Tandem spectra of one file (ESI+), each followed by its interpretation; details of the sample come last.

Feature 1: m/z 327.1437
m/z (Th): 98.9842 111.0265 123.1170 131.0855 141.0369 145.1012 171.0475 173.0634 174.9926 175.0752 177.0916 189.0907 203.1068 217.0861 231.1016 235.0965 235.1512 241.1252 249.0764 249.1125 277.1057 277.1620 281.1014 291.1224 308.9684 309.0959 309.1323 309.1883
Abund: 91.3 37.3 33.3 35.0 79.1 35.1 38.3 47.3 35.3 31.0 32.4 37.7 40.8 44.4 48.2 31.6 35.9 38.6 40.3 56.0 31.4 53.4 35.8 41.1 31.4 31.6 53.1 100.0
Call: The ion is C16H23O7+. This ion alone may not settle the call. Retention time: 12.0 min.

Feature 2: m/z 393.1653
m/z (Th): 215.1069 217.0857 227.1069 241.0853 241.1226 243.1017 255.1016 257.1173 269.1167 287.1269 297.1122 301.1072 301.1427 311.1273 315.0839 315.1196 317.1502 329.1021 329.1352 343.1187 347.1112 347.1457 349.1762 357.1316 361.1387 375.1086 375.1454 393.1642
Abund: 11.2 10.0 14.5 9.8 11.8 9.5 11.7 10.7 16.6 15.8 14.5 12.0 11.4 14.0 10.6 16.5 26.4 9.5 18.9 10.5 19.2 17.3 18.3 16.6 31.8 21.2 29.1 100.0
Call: Neutral losses: CH4O to 361.1387, CO2 to 349.1762, C6H6 to 315.1196. No formula scored well. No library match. Retention time: 12.0 min.

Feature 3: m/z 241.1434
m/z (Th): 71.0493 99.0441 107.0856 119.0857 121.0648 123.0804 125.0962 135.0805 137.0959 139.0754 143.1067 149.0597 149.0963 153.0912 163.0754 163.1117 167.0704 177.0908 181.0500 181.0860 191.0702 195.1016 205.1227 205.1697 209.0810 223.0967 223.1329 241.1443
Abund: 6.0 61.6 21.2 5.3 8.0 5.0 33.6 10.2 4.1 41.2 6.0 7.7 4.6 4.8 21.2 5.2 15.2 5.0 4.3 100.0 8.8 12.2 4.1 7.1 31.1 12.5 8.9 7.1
ion: [C4H7O+] [C5H7O2+] [C8H11+] [C9H11+] [C8H9O+] [C8H11O+] [C8H13O+] [C9H11O+] [C9H13O+] [C8H11O2+] [C8H15O2+ loss of C5H6O2] - [C10H13O+ loss of C3H8O3] [C9H13O2+ loss of C4H8O2] [C10H11O2+ loss of C3H10O2] [C11H15O+ loss of C2H6O3] [C9H11O3+ loss of C4H10O] [C11H13O2+ loss of C2H8O2] - [C10H13O3+ loss of C3H8O] - [C11H15O3+ loss of C2H6O] [C13H17O2+ loss of 2 H2O] - - - [C13H19O3+ loss of H2O] [C13H21O4+ (precursor)]
Call: C13H21O4+; most likely C13H20O4 as [M+H]+. No structure assigned. (p = 0.83). Retention time: 11.9 min.

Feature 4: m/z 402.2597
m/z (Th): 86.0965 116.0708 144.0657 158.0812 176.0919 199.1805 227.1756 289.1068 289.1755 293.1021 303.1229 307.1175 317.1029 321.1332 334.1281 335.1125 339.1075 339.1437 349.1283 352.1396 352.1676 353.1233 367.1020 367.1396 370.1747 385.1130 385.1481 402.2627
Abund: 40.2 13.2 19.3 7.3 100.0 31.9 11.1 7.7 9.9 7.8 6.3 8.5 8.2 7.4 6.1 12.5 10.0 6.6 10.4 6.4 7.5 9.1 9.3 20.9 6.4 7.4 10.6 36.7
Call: Neutral losses: C8H13NO5 to 199.1805. Small ions: 158.0812 C7H12NO3+, 144.0657 C6H10NO3+, 116.0708 C5H10NO2+, 86.0965 C5H12N+. Candidate ion formulas, none certain: C19H36N3O6+ 0.22. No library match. Retention time: 12.0 min.

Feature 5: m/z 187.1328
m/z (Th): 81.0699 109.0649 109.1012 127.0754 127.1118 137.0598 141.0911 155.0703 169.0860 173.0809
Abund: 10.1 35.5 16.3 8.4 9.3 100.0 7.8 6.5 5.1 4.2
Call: C10H19O3+; most likely C10H18O3 as [M+H]+. No structure assigned. Some main peaks are unassigned, so the spectrum may be mixed. Retention time: 11.9 min.

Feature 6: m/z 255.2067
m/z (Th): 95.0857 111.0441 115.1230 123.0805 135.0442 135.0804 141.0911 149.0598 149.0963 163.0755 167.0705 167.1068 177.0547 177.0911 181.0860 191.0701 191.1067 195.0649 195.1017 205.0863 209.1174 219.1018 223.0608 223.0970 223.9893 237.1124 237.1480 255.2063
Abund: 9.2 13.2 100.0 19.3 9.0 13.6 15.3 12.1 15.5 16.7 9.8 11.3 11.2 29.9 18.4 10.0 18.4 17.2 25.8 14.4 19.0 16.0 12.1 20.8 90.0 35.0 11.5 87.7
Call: Small ions: 167.1068 C10H15O2+, 141.0911 C8H13O2+, 123.0805 C8H11O+, 115.1230 C6H15N2+, 111.0441 C6H7O2+, 95.0857 C7H11+. No formula scored well. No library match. Retention time: 12.0 min.

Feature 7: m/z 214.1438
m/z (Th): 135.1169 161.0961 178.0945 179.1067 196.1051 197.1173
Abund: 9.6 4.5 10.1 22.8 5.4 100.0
ion: [C10H15+ loss of CH5NO3] [C11H13O+ loss of 2 H2O + NH3] - [C11H15O2+ loss of H2O + NH3] - [C11H17O3+ loss of NH3]
Call: [M+NH4]+ of C11H16O3, probably Loliolide, CC1(C)CC(O)CC2(C)OC(=O)C=C12. (p = 0.76). Retention time: 11.9 min.
Possible structures for C11H16O3 [M+NH4]+ (probability): 76% Loliolide, CC1(C)CC(O)CC2(C)OC(=O)C=C12 | 7% 8-hydroxy-5,5-dimethyl-4-oxatricyclo[5.2.1.02,6]decan-3-one, CC1(C)OC(=O)C2C3CC(O)C(C3)C21 | 17% something else

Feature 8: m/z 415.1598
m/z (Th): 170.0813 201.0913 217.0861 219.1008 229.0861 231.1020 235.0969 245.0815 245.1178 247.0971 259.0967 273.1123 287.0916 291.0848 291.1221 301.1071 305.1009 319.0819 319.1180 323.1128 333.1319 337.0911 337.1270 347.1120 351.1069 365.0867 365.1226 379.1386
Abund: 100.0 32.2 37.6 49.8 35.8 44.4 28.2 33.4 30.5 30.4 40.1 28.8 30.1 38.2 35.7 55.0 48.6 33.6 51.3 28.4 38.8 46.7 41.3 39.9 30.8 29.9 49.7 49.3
ion: - [C13H13O2+] [C13H13O3+] [C13H15O3+] - [C14H15O3+] [C13H15O4+] - [C15H17O3+] [C14H15O4+] - [C16H17O4+] [C16H15O5+] - [C16H19O5+] [C17H17O5+] - [C16H15O7+ loss of C3H12O3] [C17H19O6+ loss of C2H8O4] [C16H19O7+ loss of C3H8O3] - [C16H17O8+ loss of C3H10O2] - [C18H19O7+ loss of CH8O3] [C17H19O8+ loss of C2H8O2] - [C18H21O8+ loss of CH6O2] [C19H23O8+ loss of 2 H2O]
Call: C19H27O10+; most likely C19H26O10 as [M+H]+. No structure assigned. (p = 0.84). Retention time: 11.9 min.

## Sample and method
Listed for the study as a whole: Synechococcus, environmental samples
Acquired on: Q Exactive HF
Preparation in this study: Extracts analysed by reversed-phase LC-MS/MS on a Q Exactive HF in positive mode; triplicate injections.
Method: positive mode LC-MS/MS, Q Exactive HF
Dataset: DOM Interlab-LCMS 2021 - Lab24
Repository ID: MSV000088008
